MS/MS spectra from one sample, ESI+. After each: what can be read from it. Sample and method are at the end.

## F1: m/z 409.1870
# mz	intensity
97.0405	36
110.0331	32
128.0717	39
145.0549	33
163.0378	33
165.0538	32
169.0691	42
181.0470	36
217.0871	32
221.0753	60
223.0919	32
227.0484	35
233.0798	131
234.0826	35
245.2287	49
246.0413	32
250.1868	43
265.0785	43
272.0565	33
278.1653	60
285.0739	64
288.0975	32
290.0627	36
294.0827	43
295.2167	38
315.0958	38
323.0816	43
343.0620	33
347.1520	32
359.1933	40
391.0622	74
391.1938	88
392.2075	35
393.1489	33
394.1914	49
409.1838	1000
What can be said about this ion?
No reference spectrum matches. No confident formula. Fragments with one fitting formula: 128.0717 C6H10NO2+, 110.0331 C4H4N3O+, 97.0405 C4H5N2O+. Eluted at 141 s.

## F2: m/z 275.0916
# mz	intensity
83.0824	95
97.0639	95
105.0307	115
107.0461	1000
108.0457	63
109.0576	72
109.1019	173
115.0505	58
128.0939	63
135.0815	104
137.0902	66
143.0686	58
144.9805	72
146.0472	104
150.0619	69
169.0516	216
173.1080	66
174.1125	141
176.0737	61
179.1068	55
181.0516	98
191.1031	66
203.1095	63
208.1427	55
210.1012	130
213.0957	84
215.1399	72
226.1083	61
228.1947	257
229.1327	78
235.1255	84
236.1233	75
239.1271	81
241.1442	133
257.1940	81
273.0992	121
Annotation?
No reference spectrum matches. No confident formula. Precursor loses C5H7NO3 to 146.0472. Fragments with one fitting formula: 109.1019 C8H13+. Eluted at 170 s.

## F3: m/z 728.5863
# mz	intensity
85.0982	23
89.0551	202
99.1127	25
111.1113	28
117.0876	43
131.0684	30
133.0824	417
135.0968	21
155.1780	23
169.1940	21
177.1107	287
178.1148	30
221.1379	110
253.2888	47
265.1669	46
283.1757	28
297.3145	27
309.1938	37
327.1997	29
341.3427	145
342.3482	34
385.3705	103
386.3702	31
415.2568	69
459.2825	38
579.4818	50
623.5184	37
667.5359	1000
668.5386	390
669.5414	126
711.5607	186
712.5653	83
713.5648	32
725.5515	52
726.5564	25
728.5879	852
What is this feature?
Tentatively CCCCCCCCCCCCCCCCCCOCCOCCOCCOCCOCCOCCOCCOCCOCCOCCO or a related isomer (C38H78O11, [M+NH4]+). Class: Organooxygen compounds. Eluted at 362 s.
Chance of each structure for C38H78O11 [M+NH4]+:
- 0.38 CCCCCCCCCCCCCCCCCCOCCOCCOCCOCCOCCOCCOCCOCCOCCOCCO
- 0.62 other

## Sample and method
Sample origin: Homo sapiens
Mass spectrometer: maXis
Sample metadata: clinical group: healthy; material: skin
Data set: DrugMetabolism
Keywords: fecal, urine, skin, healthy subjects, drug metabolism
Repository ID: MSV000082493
